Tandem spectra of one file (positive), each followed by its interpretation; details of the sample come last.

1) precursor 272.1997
high (> 25 %)	272.2002 [precursor]
mid (5–25 %)	159.0680 [C10H9NO+•], 172.0754 [C11H10NO+]
low (≤ 5 %)	95.0839, 106.0736, 109.0967, 120.0416, 130.0662, 135.1238, 147.1096, 151.1473 [C11H19+], 156.0645, 158.0572, 158.0938, 160.0736, 164.1396, 168.0800, 169.1599, 173.0862, 184.0756, 185.0831, 214.1209 [C14H16NO+ loss of C4H10], 221.1866, 237.2205, 238.7388, 253.1783, 254.2446, 254.7472, 270.1867
Annotation: Tentatively 2-Nonylquinolin-4(1h)-One, CCCCCCCCCc1cc(=O)c2ccccc2[nH]1 (C18H25NO, [M+H]+). Eluted at 4.3 min.
Chance of each structure for C18H25NO [M+H]+: 2-Nonylquinolin-4(1h)-One, CCCCCCCCCc1cc(=O)c2ccccc2[nH]1 (52%); something else (48%)

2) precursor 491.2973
high (> 25 %)	491.2980 [precursor]
mid (5–25 %)	283.2632 [C18H35O2+]
low (≤ 5 %)	85.1005 [C6H13+], 87.0468, 89.0600, 116.0707, 117.0904 [C6H13O2+], 124.0796, 126.0274, 126.0610, 133.0858, 139.0718 [C6H12NaO2+], 142.0915, 144.0835, 153.1696, 155.0702 [C8H11O3+], 155.0961, 156.0441, 164.1064, 166.0976, 184.1074, 191.1052 [C12H15O2+], 210.1217, 222.1835, 239.2358 [C16H31O+], 239.2565, 284.2645, 352.6938, 365.1601, 405.1781, 405.2277, 426.3853, 427.2690 [C23H39O7+ loss of C3H5Na], 485.3136, 488.3224, 489.3006
Annotation: Best ion formula, uncertain: C26H44NaO7+. Eluted at 5.3 min.

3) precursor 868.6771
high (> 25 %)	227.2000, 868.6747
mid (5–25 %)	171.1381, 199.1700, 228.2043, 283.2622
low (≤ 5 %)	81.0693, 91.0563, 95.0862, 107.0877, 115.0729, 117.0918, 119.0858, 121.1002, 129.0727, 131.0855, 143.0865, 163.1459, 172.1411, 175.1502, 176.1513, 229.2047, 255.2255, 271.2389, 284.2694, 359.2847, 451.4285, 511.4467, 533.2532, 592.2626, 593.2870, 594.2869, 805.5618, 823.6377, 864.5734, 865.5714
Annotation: Low-mass fragments fit 171.1381 C10H19O2+, 81.0693 C6H9+. Eluted at 7.2 min.

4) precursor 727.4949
high (> 25 %)	727.4968 [precursor]
mid (5–25 %)	501.3014 [C24H46NaO9+], 502.3072
low (≤ 5 %)	81.0688 [C6H9+], 93.0689 [C7H9+], 95.0852 [C7H11+], 108.0861, 109.0997, 117.0919, 121.0983, 123.1195, 133.0943, 151.1499, 175.1315 [C9H19O3+], 227.1997 [C14H27O2+], 228.2016, 309.2779 [C20H37O2+], 310.2836, 311.2893, 319.1357 [C12H24NaO8+], 381.2636 [C22H37O5+], 413.2500 [C20H38NaO7+], 425.2946, 427.4328, 428.4381, 443.2989 [C24H43O7+], 444.3263, 473.2659, 487.4473, 527.3169 [C26H48NaO9+], 529.3430, 547.4708 [C35H63O4+], 708.5768, 723.5402, 724.5373, 725.5182
Annotation: Best ion formula, uncertain: C38H72NaO11+. Another ion of the same compound would help confirm this. Eluted at 7.5 min.

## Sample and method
Species: Homo sapiens
Mass spectrometer: maXis
Study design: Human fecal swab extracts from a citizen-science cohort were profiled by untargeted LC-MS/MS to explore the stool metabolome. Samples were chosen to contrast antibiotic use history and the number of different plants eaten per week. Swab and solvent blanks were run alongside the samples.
Extract: 90% ethanol
Material: feces (swab extract)
Study: AMG 500 09202016
Accession: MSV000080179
